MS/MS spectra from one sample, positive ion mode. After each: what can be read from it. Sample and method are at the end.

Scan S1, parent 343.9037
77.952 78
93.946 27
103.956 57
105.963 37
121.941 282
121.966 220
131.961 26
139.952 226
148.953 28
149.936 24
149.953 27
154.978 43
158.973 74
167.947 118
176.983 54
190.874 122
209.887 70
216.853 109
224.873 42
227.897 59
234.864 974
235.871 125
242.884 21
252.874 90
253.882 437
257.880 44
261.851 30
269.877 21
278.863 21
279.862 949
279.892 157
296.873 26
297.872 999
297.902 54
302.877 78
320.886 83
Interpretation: Reads as inorganic or metal-containing ion. Estimated probability 0.80. RT = 15.1 min

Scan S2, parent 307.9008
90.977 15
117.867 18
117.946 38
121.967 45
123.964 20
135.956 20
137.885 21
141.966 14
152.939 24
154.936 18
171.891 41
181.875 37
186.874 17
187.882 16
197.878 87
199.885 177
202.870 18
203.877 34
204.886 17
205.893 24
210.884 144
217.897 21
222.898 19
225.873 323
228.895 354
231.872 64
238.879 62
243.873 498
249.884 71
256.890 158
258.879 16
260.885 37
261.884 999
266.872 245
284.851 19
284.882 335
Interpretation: Reads as inorganic or metal-containing ion. Estimated probability 0.80. RT = 15.1 min

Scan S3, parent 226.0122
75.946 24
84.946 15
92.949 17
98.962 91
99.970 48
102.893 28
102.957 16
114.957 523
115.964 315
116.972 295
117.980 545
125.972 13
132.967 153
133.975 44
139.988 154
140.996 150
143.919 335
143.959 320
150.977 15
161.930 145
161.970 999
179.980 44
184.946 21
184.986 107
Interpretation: Reads as inorganic or metal-containing ion. Estimated probability 0.80. RT = 15.3 min

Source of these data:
Instrument: Q Exactive
Material: siderophore standard mixture
Run type: standard
Dose: 100
Setting: pH 2
Treatment: mixed metals added (Zn, Fe, Cu, Co, Ni, Mn)
Project: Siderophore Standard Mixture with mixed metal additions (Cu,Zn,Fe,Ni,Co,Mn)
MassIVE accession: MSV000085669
